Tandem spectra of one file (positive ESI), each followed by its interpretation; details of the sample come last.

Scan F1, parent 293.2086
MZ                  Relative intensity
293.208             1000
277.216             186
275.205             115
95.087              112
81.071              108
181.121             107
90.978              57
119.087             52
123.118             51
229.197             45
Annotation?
The ion is C16H30NaO3+. This ion alone may not settle the call. Retention time: 6.1 min.

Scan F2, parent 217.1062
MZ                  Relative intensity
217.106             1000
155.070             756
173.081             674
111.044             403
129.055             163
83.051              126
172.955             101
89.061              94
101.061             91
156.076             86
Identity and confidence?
Ion formula probably C9H14N4NaO+. A better scan would help confirm this. Retention time: 6.1 min.

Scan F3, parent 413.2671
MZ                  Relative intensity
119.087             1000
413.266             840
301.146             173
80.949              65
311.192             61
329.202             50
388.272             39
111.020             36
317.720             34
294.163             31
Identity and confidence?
Ion formula probably C24H38NaO4+. A better scan would help confirm this. Some main peaks are unassigned, so the spectrum may be mixed. Retention time: 6.1 min.

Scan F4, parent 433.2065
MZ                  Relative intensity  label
155.070             1000                C8H11O3+
433.206             348                 C20H33O10+ (precursor)
173.081             224                 C8H13O4+
111.044             159                 C6H7O2+
217.107             126                 C10H17O5+
156.074             99
389.180             88                  C18H29O9+ (loss of C2H4O)
83.050              67                  C5H7O+
127.075             48                  C7H11O2+
129.055             46                  C6H9O3+
Annotation?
[M+H]+ of C20H32O10; best candidate, uncertain: 1,4,7,14,17,20-hexaoxacyclohexacosane-8,13,21,26-tetrone, O=C1CCCCC(=O)OCCOCCOC(=O)CCCCC(=O)OCCOCCO1. Likely class: Carboxylic acids and derivatives. Confidence 0.67. Retention time: 6.1 min.
Structure candidates for C20H32O10 [M+H]+, most likely first: 0.67 1,4,7,14,17,20-hexaoxacyclohexacosane-8,13,21,26-tetrone, O=C1CCCCC(=O)OCCOCCOC(=O)CCCCC(=O)OCCOCCO1; 0.33 something else

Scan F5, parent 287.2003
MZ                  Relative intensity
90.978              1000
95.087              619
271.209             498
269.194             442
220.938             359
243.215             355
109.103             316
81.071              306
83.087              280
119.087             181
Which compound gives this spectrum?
No formula scored well. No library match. Retention time: 6.1 min.

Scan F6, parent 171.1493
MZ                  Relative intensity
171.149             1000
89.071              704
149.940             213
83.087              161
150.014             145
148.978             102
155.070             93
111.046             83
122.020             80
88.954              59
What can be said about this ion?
C9H19N2O+; most likely C9H18N2O as [M+H]+. No structure assigned. Retention time: 6.1 min.

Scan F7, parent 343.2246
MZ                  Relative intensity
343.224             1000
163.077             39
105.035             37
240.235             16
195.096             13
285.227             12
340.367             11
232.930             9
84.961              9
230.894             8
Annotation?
Ion formula probably C20H32NaO3+. Retention time: 6.1 min.

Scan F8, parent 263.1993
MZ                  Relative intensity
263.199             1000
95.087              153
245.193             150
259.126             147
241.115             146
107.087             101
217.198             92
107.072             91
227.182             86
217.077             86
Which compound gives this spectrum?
No formula scored well. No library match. Retention time: 6.2 min.

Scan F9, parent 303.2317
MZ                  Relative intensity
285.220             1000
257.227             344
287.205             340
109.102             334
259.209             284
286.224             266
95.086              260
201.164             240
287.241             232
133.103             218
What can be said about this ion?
Mass differences fit CH2O2 to 257.227. Small ions: 109.102 C8H13+, 95.086 C7H11+. No formula scored well. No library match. Retention time: 6.2 min.

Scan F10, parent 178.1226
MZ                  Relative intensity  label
178.122             1000                C11H16NO+ (precursor)
119.049             426                 C8H7O+ (loss of C3H9N)
91.055              136                 C7H7+ (loss of C4H9NO)
155.975             59
88.023              54
120.054             46
173.085             29
172.954             28
121.066             26
137.083             19
Best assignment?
The ion is C11H16NO+. A better scan would help confirm this. Confidence 0.98. Retention time: 6.2 min.

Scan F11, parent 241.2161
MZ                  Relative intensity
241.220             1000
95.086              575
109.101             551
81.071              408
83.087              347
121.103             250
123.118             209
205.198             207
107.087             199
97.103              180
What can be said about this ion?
Small ions: 109.101 C8H13+, 95.086 C7H11+, 81.071 C6H9+. Candidate ion formulas, none certain: C15H29O2+ (score 0.45, explains 40%). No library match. Retention time: 6.2 min.

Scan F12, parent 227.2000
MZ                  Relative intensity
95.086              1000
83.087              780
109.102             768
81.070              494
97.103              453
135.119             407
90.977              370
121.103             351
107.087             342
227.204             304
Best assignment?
The ion is C14H27O2+. A better scan would help confirm this. Retention time: 6.2 min.

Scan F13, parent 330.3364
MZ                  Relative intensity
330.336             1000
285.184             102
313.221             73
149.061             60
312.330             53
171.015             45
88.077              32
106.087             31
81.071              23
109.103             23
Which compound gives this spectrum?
The ion is C20H44NO2+. Retention time: 6.2 min.

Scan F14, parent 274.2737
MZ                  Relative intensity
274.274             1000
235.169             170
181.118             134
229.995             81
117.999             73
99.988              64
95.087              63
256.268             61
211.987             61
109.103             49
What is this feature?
Ion formula probably C16H36NO2+. Retention time: 6.2 min.

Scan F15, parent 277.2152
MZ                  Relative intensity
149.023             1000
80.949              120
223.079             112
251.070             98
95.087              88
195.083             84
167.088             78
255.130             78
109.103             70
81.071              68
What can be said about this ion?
Ion formula probably C18H29O2+. A better scan would help confirm this. Some main peaks are unassigned, so the spectrum may be mixed. Retention time: 6.2 min.

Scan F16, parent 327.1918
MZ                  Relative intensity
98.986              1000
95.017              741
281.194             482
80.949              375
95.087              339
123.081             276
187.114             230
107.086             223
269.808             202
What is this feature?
Small ions: 123.081 C8H11O+, 107.086 C8H11+. No formula scored well. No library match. Retention time: 6.2 min.

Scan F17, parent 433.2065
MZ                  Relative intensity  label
155.070             1000                C8H11O3+
433.207             394                 C20H33O10+ (precursor)
173.081             205                 C8H13O4+
217.107             184                 C10H17O5+
111.044             126                 C6H7O2+
156.073             99
389.181             90                  C18H29O9+ (loss of C2H4O)
83.050              62                  C5H7O+
129.055             40
127.076             36
Best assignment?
[M+H]+ of C20H32O10; best candidate, uncertain: 1,4,7,14,17,20-hexaoxacyclohexacosane-8,13,21,26-tetrone, O=C1CCCCC(=O)OCCOCCOC(=O)CCCCC(=O)OCCOCCO1. Confidence 0.67. Retention time: 6.2 min.
Structure candidates for C20H32O10 [M+H]+, most likely first: 0.67 1,4,7,14,17,20-hexaoxacyclohexacosane-8,13,21,26-tetrone, O=C1CCCCC(=O)OCCOCCOC(=O)CCCCC(=O)OCCOCCO1; 0.33 something else

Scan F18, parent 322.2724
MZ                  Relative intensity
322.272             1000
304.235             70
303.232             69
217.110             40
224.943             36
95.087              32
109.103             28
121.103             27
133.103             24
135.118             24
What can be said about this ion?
No formula scored well. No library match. Retention time: 6.2 min.

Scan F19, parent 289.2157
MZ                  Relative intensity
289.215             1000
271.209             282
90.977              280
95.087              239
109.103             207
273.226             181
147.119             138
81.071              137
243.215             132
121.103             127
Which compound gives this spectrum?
No formula scored well. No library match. Retention time: 6.2 min.

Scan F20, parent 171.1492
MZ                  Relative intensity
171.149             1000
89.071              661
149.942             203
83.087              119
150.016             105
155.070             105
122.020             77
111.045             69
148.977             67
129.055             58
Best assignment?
C9H19N2O+; most likely C9H18N2O as [M+H]+. No structure assigned. Retention time: 6.2 min.

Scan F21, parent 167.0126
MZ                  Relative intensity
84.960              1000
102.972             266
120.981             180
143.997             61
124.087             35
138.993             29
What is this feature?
Reads as inorganic or metal-containing ion. Confidence 0.80. Retention time: 6.2 min.

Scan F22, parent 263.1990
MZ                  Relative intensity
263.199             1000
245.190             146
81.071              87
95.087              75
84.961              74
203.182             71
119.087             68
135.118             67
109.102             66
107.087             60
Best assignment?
Mass differences fit H2O to 245.190. Small ions: 109.102 C8H13+. No formula scored well. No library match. Retention time: 6.2 min.

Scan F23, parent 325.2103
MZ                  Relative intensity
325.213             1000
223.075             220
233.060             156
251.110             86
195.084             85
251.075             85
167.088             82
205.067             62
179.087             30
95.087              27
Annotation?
No formula scored well. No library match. Retention time: 6.3 min.

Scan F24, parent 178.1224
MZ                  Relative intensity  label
178.122             1000                C11H16NO+ (precursor)
119.049             444                 C8H7O+ (loss of C3H9N)
91.055              124                 C7H7+ (loss of C4H9NO)
88.022              57
155.977             53
120.054             44
172.953             40
121.067             29
95.087              26
116.003             13
Annotation?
The ion is C11H16NO+. A better scan would help confirm this. Confidence 0.98. Retention time: 6.3 min.

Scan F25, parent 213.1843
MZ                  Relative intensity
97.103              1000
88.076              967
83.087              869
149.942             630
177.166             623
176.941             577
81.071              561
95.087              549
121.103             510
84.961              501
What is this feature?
The ion is C13H25O2+. Retention time: 6.3 min.

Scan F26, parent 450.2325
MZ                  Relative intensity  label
155.072             1000
433.206             796                 C20H33O10+ (loss of NH3)
173.083             212
434.218             202                 C20H34O10+•
217.110             180                 C13H15NO2+•
111.045             135                 C6H7O2+
156.076             47
218.113             44
89.061              43                  C4H9O2+
79.889              30
What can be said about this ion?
The ion is C20H36NO10+. Likely class: Carboxylic acids and derivatives. Confidence 0.99. Retention time: 6.3 min.

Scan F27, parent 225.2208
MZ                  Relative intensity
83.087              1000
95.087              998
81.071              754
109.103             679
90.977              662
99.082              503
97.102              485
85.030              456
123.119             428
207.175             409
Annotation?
The ion is C15H29O+. A better scan would help confirm this. Retention time: 6.3 min.

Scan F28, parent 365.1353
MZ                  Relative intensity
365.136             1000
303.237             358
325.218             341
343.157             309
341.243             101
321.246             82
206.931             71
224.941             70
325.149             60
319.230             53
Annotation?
The ion is C20H22NaO5+. This ion alone may not settle the call. Some main peaks are unassigned, so the spectrum may be mixed. Retention time: 6.3 min.

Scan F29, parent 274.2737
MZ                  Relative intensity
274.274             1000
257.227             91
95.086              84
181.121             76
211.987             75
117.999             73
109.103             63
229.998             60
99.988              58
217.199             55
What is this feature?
C16H36NO2+; most likely C16H32O2 as [M+NH4]+. No structure assigned. Retention time: 6.3 min.

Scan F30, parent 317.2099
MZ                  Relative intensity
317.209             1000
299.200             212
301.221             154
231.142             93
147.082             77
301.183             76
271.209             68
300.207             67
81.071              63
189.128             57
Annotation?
Ion formula probably C18H30NaO3+. This ion alone may not settle the call. Retention time: 6.3 min.

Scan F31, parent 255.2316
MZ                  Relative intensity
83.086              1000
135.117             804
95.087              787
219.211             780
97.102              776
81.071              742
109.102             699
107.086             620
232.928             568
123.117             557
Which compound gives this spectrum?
The ion is C16H31O2+. A better scan would help confirm this. Retention time: 6.3 min.

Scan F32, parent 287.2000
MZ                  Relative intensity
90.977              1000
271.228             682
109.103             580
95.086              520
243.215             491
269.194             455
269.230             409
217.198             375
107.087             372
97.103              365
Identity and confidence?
Small ions: 95.086 C7H11+. No formula scored well. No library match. Retention time: 6.3 min.

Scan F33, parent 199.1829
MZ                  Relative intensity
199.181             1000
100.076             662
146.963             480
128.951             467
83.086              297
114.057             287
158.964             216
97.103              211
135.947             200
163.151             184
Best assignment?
Small ions: 100.076 C5H10NO+, 83.086 C6H11+. No formula scored well. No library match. Retention time: 6.3 min.

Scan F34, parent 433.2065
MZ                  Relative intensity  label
155.070             1000                C8H11O3+
433.206             386                 C20H33O10+ (precursor)
173.081             223                 C8H13O4+
217.107             155                 C10H17O5+
111.044             140                 C6H7O2+
156.073             100
389.180             86
83.050              72                  C5H7O+
129.055             57                  C6H9O3+
127.076             45                  C7H11O2+
Which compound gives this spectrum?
[M+H]+ of C20H32O10; best candidate, uncertain: 1,4,7,14,17,20-hexaoxacyclohexacosane-8,13,21,26-tetrone, O=C1CCCCC(=O)OCCOCCOC(=O)CCCCC(=O)OCCOCCO1. Confidence 0.67. Retention time: 6.3 min.
Structure candidates for C20H32O10 [M+H]+, most likely first: 0.67 1,4,7,14,17,20-hexaoxacyclohexacosane-8,13,21,26-tetrone, O=C1CCCCC(=O)OCCOCCOC(=O)CCCCC(=O)OCCOCCO1; 0.33 something else

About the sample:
Source: Homo sapiens
Instrument: Q Exactive
Study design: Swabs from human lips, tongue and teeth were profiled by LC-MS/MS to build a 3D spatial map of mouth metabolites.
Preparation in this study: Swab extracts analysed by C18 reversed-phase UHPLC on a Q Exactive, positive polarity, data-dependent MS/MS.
Material: mouth swab
Method: C18 RP-UHPLC, Q Exactive, positive mode
Title: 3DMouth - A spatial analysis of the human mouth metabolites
Keywords: Human, Swab, Mouth, Teeth
